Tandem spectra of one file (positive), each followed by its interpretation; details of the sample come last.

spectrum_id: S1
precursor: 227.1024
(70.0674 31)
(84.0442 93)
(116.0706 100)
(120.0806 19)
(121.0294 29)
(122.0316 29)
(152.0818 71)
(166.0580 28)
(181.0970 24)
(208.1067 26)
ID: Ion C10H15N2O4+, likely [M+H]+ of C10H14N2O4; structure open. Likely class: Carboxylic acids and derivatives. Confidence 0.78. tR 30 s.
Fragment ions: 181.0970 C9H13N2O2+ loss of CH2O2; 120.0806 C8H10N+ loss of C2H5NO4; 116.0706 C5H10NO2+ loss of C5H5NO2; 84.0442 C4H6NO+ loss of C6H9NO3

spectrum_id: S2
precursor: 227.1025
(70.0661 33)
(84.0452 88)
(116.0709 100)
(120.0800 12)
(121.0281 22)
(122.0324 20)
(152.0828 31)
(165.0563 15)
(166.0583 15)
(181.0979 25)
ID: Ion C10H15N2O4+, likely [M+H]+ of C10H14N2O4; structure open. A better scan would help confirm this. Confidence 0.73. tR 32 s.
Fragment ions: 181.0979 C9H13N2O2+ loss of CH2O2; 152.0828 C9H12O2+•; 121.0281 C7H5O2+ loss of C3H10N2O2; 120.0800 C8H10N+ loss of C2H5NO4; 116.0709 C5H10NO2+ loss of C5H5NO2; 84.0452 C4H6NO+ loss of C6H9NO3

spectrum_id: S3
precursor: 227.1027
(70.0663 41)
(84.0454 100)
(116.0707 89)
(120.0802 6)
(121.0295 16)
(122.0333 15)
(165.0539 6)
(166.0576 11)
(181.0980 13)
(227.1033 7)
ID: The ion is C10H15N2O4+. A better scan would help confirm this. tR 34 s.

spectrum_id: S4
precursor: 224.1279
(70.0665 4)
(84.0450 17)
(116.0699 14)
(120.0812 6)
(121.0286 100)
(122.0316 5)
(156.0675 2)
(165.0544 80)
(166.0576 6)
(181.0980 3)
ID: Tentative composition C12H18NO3+. Likely class: Benzene and substituted derivatives. Confidence 0.60. tR 35 s.
Fragment ions: 165.0544 C9H9O3+ loss of C3H9N; 121.0286 C7H5O2+ loss of C5H13NO; 120.0812 C8H10N+ loss of C4H8O3; 116.0699 C5H10NO2+ loss of C7H8O; 84.0450 C4H6NO+ loss of C8H12O2
Chance of each structure for C12H18NO3 [M]+: 4-Hydroxybenzoylcholine, C[N+](C)(C)CCOC(=O)c1ccc(O)cc1 (0.08); 2-(3-hydroxybenzoyl)oxyethyl-trimethylazanium, C[N+](C)(C)CCOC(=O)c1cccc(O)c1 (0.07); something else (0.85)

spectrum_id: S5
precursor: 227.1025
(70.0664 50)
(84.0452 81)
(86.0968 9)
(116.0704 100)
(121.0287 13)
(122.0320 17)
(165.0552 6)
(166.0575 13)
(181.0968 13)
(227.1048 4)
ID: The ion is C10H15N2O4+. Likely class: Carboxylic acids and derivatives. A better scan would help confirm this. Confidence 0.97. tR 36 s.
Fragment ions: 227.1048 precursor; 181.0968 C9H13N2O2+ loss of CH2O2; 165.0552 C9H9O3+ loss of CH6N2O; 121.0287 C7H5O2+ loss of C3H10N2O2; 116.0704 C5H10NO2+ loss of C5H5NO2; 86.0968 C5H12N+ loss of C5H3NO4; 84.0452 C4H6NO+ loss of C6H9NO3

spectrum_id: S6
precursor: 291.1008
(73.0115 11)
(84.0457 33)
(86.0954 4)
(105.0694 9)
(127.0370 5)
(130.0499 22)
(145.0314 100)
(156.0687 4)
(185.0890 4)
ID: [M+H]+ of C11H18N2O5S, probably Glutamyl-S-allylcysteine, C=CCSCC(NC(=O)CCC(N)C(=O)O)C(=O)O. Likely class: Carboxylic acids and derivatives. Confidence 0.81. tR 42 s.
Fragment ions: 145.0314 C6H9O2S+ (piece *C(CSCC=C)C(=O)O); 130.0499 C5H8NO3+ (piece *C(=O)CCC(N)C(=O)O); 105.0694 C8H9+ loss of C3H10N2O5S; 86.0954 C5H12N+; 73.0115 C3H5S+
Chance of each structure for C11H18N2O5S [M+H]+: Glutamyl-S-allylcysteine, C=CCSCC(NC(=O)CCC(N)C(=O)O)C(=O)O (0.81); something else (0.19)

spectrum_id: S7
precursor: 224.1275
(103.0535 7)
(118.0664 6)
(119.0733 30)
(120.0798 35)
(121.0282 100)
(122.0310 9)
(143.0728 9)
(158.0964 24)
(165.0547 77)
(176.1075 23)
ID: Tentative composition C12H18NO3+. Likely class: Benzene and substituted derivatives. Confidence 0.66. tR 46 s.
Fragment ions: 176.1075 C11H14NO+ loss of CH4O2; 165.0547 C9H9O3+ loss of C3H9N; 158.0964 C11H12N+ loss of CH6O3; 121.0282 C7H5O2+ loss of C5H13NO; 120.0798 C8H10N+ loss of C4H8O3; 119.0733 C8H9N+•; 103.0535 C8H7+ loss of C4H11NO3

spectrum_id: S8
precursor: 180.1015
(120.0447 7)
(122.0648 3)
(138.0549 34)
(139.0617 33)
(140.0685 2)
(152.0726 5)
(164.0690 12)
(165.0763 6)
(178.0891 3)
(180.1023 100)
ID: Precursor loses C3H6 to 138.0549. By mass alone: 138.0549 C7H8NO2+. tR 46 s.

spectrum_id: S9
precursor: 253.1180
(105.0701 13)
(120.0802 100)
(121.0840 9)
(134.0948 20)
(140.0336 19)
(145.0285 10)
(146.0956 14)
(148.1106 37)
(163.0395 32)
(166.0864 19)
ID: [M+H]+ of C12H16N2O4; a weak lead is Ser-phe, NC(CO)C(=O)NC(Cc1ccccc1)C(=O)O or something close to it. Likely class: Carboxylic acids and derivatives. Confidence 0.61. tR 48 s.
Fragment ions: 166.0864 C9H12NO2+ loss of C3H5NO2; 163.0395 C9H7O3+ loss of C3H10N2O; 146.0956 C10H12N+ loss of C2H5NO4; 145.0285 C9H5O2+ loss of C3H12N2O2; 140.0336 C6H6NO3+ loss of C6H11NO; 120.0802 C8H10N+ loss of C4H7NO4; 105.0701 C8H9+ loss of C4H8N2O4
Chance of each structure for C12H16N2O4 [M+H]+: Ser-phe, NC(CO)C(=O)NC(Cc1ccccc1)C(=O)O (0.36); H-Phe-Ser-OH, NC(Cc1ccccc1)C(=O)NC(CO)C(=O)O (0.03); something else (0.61)

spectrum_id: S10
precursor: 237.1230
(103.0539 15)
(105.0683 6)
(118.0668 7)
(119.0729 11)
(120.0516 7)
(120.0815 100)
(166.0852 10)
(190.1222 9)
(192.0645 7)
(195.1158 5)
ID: Ion C12H17N2O3+, likely [M+H]+ of C12H16N2O3; structure open. A better scan would help confirm this. Confidence 0.89. tR 53 s.
Fragment ions: 192.0645 C10H10NO3+ loss of C2H7N; 166.0852 C9H12NO2+ loss of C3H5NO; 120.0815 C8H10N+ loss of C4H7NO3; 119.0729 C8H9N+•; 103.0539 C8H7+ loss of C4H10N2O3

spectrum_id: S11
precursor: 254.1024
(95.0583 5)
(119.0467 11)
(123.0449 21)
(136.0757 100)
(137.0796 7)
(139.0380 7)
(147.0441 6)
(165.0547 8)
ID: By mass alone: 136.0757 C8H10NO+. Often a marker: 136.0757 (tyrosine immonium); isomers are possible. Formula candidates: C12H16NO5+ (score 0.35, explains 50%). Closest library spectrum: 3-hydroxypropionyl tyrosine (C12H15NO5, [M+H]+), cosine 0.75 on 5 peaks; too weak to name it. tR 87 s.

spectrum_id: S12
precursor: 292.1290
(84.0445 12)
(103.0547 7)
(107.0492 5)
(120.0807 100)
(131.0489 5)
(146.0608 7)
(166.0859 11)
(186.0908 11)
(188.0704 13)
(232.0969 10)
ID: Formula candidates: C14H18N3O4+ (score 0.73, explains 81%). The first would be C14H17N3O4 as [M+H]+. If C14H18N3O4+: peaks explained: 232.0969 C13H14NO3+, 188.0704 C11H10NO2+, 186.0908 C12H12NO+, 166.0859 C9H12NO2+, 146.0608 C9H8NO+, 131.0489 C9H7O+, 120.0807 C8H10N+, 107.0492 C7H7O+, 103.0547 C8H7+, 84.0445 C4H6NO+. tR 91 s.

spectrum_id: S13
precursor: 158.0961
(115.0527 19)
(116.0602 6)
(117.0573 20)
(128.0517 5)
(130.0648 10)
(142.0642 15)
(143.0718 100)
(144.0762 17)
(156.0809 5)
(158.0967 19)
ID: Tentative composition C11H12N+. The call may need more than this one scan. tR 123 s.

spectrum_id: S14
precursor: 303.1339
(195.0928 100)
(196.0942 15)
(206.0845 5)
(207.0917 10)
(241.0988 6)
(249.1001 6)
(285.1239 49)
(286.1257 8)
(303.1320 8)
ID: The ion is C16H19N2O4+. A better scan would help confirm this. tR 138 s.

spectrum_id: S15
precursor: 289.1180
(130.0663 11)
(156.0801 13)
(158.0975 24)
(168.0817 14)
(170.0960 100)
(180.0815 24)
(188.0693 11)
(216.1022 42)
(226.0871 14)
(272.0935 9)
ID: Tentative composition C15H17N2O4+. The call may need more than this one scan. Confidence 0.76. tR 151 s.
Fragment ions: 226.0871 C14H12NO2+ loss of CH5NO2; 216.1022 C13H14NO2+ loss of C2H3NO2; 180.0815 C13H10N+ loss of C2H7NO4; 170.0960 C12H12N+ loss of C3H5NO4; 156.0801 C11H10N+ loss of C4H7NO4
Chance of each structure for C15H16N2O4 [M+H]+: O=C(O)CCC1NC(C(=O)O)Cc2c1[nH]c1ccccc21 (0.35); O=C(O)CCC1(C(=O)O)NCCc2c1[nH]c1ccccc21 (0.06); something else (0.59)

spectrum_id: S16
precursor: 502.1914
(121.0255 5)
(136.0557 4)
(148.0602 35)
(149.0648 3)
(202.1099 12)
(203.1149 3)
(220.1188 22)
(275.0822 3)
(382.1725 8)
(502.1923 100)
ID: Tentative composition C23H28N5O8+. Confidence 0.51. tR 158 s.
Fragment ions: 502.1923 precursor; 382.1725 C16H24N5O6+ loss of C7H4O2; 275.0822 C17H11N2O2+; 202.1099 C12H14N2O+•; 148.0602 C5H10NO4+

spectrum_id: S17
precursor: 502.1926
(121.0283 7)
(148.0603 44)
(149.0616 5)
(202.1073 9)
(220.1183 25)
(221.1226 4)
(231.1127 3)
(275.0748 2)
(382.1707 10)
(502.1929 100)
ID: Tentative composition C23H28N5O8+. Confidence 0.51. tR 159 s.
Fragment ions: 502.1929 precursor; 382.1707 C16H24N5O6+ loss of C7H4O2; 231.1127 C13H15N2O2+; 202.1073 C9H16NO4+; 148.0603 C5H10NO4+; 121.0283 C7H5O2+

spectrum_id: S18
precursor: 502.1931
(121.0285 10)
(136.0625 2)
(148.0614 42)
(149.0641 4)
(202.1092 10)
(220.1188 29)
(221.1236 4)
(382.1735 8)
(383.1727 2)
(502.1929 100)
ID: Tentative composition C23H28N5O8+. Confidence 0.51. tR 165 s.
Fragment ions: 502.1929 precursor; 202.1092 C10H12N5+; 148.0614 C6H6N5+; 121.0285 C7H5O2+

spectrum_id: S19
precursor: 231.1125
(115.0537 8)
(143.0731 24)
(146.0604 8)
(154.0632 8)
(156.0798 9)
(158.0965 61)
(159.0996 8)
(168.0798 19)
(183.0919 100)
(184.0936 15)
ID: [M+H]+ of C13H14N2O2; best candidate, uncertain: Tetrahydroharman-3-carboxylic acid, CC1NC(C(=O)O)Cc2c1[nH]c1ccccc21. Likely class: Harmala alkaloids. A better scan would help confirm this. Confidence 0.68. tR 167 s.
Fragment ions: 183.0919 C12H11N2+ loss of CH4O2; 168.0798 C12H10N+ loss of CH5NO2; 158.0965 C11H12N+ loss of C2H3NO2; 156.0798 C11H10N+ loss of C2H5NO2; 146.0604 C9H8NO+ loss of C4H7NO; 143.0731 C10H9N+•; 115.0537 C9H7+ loss of C4H8N2O2
Chance of each structure for C13H14N2O2 [M+H]+: Tetrahydroharman-3-carboxylic acid, CC1NC(C(=O)O)Cc2c1[nH]c1ccccc21 (0.68); CC1c2c([nH]c3ccccc23)CNC1C(=O)O (0.03); something else (0.29)

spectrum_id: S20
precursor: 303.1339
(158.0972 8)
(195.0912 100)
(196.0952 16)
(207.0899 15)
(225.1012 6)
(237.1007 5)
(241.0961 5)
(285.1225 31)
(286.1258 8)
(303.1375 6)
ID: [M+H]+ of C16H18N2O4; best candidate, uncertain: Aspergillspin B, OCC(O)C(O)CC(O)c1nccc2c1[nH]c1ccccc12. Likely class: Harmala alkaloids. Confidence 0.62. tR 167 s.
Fragment ions: 285.1225 C16H17N2O3+ loss of H2O; 241.0961 C14H13N2O2+ loss of C2H6O2; 225.1012 C14H13N2O+ loss of C2H6O3; 207.0899 C11H13NO3+•; 195.0912 C13H11N2+ loss of C3H8O4; 158.0972 C11H12N+ loss of C5H7NO4
Chance of each structure for C16H18N2O4 [M+H]+: Aspergillspin B, OCC(O)C(O)CC(O)c1nccc2c1[nH]c1ccccc12 (0.62); something else (0.38)

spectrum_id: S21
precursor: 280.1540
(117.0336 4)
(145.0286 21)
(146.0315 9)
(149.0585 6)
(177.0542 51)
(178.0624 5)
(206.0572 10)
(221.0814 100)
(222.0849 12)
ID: [M]+ of C15H22NO4, probably Feruloylcholine, COc1cc(C=CC(=O)OCC[N+](C)(C)C)ccc1O. Confidence 0.77. tR 168 s.
Fragment ions: 221.0814 C12H13O4+ (piece *CCOC(=O)C=Cc1ccc(O)c(OC)c1); 177.0542 C10H9O3+ feruloyl acylium; 145.0286 C9H5O2+ loss of C6H17NO2; 117.0336 C8H5O+ loss of C7H17NO3
Chance of each structure for C15H22NO4 [M]+: Feruloylcholine, COc1cc(C=CC(=O)OCC[N+](C)(C)C)ccc1O (0.77); COc1ccc(C=CC(=O)OCC[N+](C)(C)C)cc1O (0.05); something else (0.18)

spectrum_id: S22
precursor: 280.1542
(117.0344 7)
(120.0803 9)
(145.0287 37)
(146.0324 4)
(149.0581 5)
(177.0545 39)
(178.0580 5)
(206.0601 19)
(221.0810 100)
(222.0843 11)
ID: [M]+ of C15H22NO4, probably Feruloylcholine, COc1cc(C=CC(=O)OCC[N+](C)(C)C)ccc1O. Likely class: Cinnamic acids and derivatives. Confidence 0.77. tR 169 s.
Fragment ions: 221.0810 C12H13O4+ (piece *CCOC(=O)C=Cc1ccc(O)c(OC)c1); 177.0545 C10H9O3+ feruloyl acylium; 145.0287 C9H5O2+ loss of C6H17NO2; 120.0803 C8H10N+ loss of C7H12O4
Chance of each structure for C15H22NO4 [M]+: Feruloylcholine, COc1cc(C=CC(=O)OCC[N+](C)(C)C)ccc1O (0.77); COc1ccc(C=CC(=O)OCC[N+](C)(C)C)cc1O (0.05); something else (0.18)

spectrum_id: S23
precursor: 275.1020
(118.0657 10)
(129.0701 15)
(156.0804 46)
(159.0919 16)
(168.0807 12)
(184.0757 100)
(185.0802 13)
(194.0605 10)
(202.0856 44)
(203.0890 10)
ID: By mass alone: 159.0919 C10H11N2+, 156.0804 C11H10N+, 129.0701 C10H9+, 118.0657 C8H8N+. Often a marker: 159.0919 (tryptophan immonium); isomers are possible. Formula candidates: C14H15N2O4+ (score 0.38, explains 69%). tR 180 s.

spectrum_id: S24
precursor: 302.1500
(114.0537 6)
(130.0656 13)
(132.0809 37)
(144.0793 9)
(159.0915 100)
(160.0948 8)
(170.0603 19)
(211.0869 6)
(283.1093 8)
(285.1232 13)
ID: Likely trp-pro, NC(Cc1c[nH]c2ccccc12)C(=O)N1CCCC1C(=O)O or a close isomer (C16H19N3O3, [M+H]+). Likely class: Carboxylic acids and derivatives. Confidence 0.83. tR 194 s.
Fragment ions: 285.1232 C16H17N2O3+ loss of NH3; 211.0869 C13H11N2O+ loss of C3H9NO2; 170.0603 C11H8NO+ loss of C5H12N2O2; 159.0915 C10H11N2+ loss of C6H9NO3; 132.0809 C9H10N+ loss of C7H10N2O3; 130.0656 C9H8N+ loss of C7H12N2O3
Chance of each structure for C16H19N3O3 [M+H]+: trp-pro, NC(Cc1c[nH]c2ccccc12)C(=O)N1CCCC1C(=O)O (0.83); something else (0.17)

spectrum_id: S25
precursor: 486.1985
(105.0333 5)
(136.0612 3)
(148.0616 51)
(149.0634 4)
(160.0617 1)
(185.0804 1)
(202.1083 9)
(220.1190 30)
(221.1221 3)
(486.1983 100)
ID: Tentative composition C23H28N5O7+. Confidence 0.90. tR 198 s.
Fragment ions: 486.1983 precursor; 220.1190 C10H14N5O+; 202.1083 C10H12N5+; 148.0616 C6H6N5+; 105.0333 C7H5O+

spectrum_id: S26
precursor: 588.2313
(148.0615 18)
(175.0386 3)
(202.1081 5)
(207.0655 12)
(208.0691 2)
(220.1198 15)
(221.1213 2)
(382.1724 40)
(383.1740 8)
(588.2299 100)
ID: Tentative composition C27H34N5O10+. Confidence 0.54. tR 207 s.
Fragment ions: 588.2299 precursor; 382.1724 C16H24N5O6+; 220.1198 C10H14N5O+; 175.0386 C10H7O3+; 148.0615 C6H6N5+
Chance of each structure for C27H33N5O10 [M+H]+: COc1cc(C=CC(=O)OCC2OC(OCC(C)=CCNc3ncnc4nc[nH]c34)C(O)C(O)C2O)cc(OC)c1O (in silico) (0.10); something else (0.90)

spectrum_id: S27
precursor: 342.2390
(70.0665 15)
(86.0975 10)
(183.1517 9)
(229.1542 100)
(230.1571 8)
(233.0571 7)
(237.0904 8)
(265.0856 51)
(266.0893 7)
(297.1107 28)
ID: Ion C17H32N3O4+, likely [M+H]+ of C17H31N3O4; structure open. tR 210 s.

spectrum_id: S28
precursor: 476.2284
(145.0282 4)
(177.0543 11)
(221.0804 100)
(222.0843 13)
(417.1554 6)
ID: Tentative composition C25H34NO8+. Confidence 0.62. tR 211 s.
Fragment ions: 417.1554 C22H25O8+ loss of C3H9N; 221.0804 C12H13O4+; 177.0543 C10H9O3+; 145.0282 C9H5O2+

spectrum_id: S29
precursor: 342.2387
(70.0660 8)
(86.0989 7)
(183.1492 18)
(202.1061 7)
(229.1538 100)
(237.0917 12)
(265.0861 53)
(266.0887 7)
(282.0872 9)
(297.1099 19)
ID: Ion C17H32N3O4+, likely [M+H]+ of C17H31N3O4; structure open. Confidence 0.96. tR 211 s.
Fragment ions: 229.1538 C11H21N2O3+ loss of C6H11NO; 183.1492 C10H19N2O+ loss of C7H13NO3; 70.0660 C4H8N+
Chance of each structure for C17H31N3O4 [M+H]+: diprotin A, CCC(C)C(N)C(=O)N1CCCC1C(=O)NC(C(=O)O)C(C)CC (0.13); Ile-Pro-Leu, CCC(C)C(N)C(=O)N1CCCC1C(=O)NC(CC(C)C)C(=O)O (0.05); something else (0.82)

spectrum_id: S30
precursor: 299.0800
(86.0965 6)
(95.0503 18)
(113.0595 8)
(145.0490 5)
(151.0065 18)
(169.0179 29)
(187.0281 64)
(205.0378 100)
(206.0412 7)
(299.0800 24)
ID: Reads as calcium adduct ion (CaC12H19O6+). Confidence 0.54. tR 215 s.

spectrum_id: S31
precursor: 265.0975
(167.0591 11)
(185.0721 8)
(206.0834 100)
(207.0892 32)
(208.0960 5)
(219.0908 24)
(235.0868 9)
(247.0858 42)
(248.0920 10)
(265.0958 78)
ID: [M+H]+ of C16H12N2O2, probably Perlolyrine, OCc1ccc(-c2nccc3c2[nH]c2ccccc23)o1. Confidence 0.74. tR 237 s.
Fragment ions: 265.0958 precursor; 247.0858 C16H11N2O+ loss of H2O; 235.0868 C15H11N2O+ loss of CH2O; 219.0908 C15H11N2+ loss of CH2O2; 206.0834 C14H10N2+•
Chance of each structure for C16H12N2O2 [M+H]+: Perlolyrine, OCc1ccc(-c2nccc3c2[nH]c2ccccc23)o1 (0.74); something else (0.26)

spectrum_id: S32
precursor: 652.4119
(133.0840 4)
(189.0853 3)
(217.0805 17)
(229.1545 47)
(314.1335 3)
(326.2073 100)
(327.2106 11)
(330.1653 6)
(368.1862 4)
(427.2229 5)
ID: [M+NH4]+ of C28H58O15, probably HO-PEG14-OH, OCCOCCOCCOCCOCCOCCOCCOCCOCCOCCOCCOCCOCCOCCO. Likely class: Organooxygen compounds. A better scan would help confirm this. Confidence 0.80. tR 240 s.
Fragment ions: 326.2073 C18H30O5+•
Chance of each structure for C28H58O15 [M+NH4]+: HO-PEG14-OH, OCCOCCOCCOCCOCCOCCOCCOCCOCCOCCOCCOCCOCCOCCO (0.80); something else (0.20)

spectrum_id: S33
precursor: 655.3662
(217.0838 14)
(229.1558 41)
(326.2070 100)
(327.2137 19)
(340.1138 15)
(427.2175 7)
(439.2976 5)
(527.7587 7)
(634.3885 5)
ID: Formula candidates: C32H56NaO12+ (score 0.31, explains 81%). tR 241 s.

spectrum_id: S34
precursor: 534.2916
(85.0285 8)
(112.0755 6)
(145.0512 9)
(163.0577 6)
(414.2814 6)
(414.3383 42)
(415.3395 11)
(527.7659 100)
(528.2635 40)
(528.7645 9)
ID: Tentative composition C25H44NO11+. Some main peaks are unassigned, so the spectrum may be mixed. tR 243 s.

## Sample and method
Source given for the study: food metagenome
Instrument: maXis
Preparation in this study: Standard ethanol extraction of liquid foods; C18 reversed-phase UHPLC on a Bruker maXis Impact, positive polarity data-dependent MS/MS.
Sample: extract: ethanol; material: Salad_dressing_NFS_for_salads; method: C18 RP-UHPLC, positive mode, maXis Impact
Project: GFOP - Food - Plate8 normalLQ
Repository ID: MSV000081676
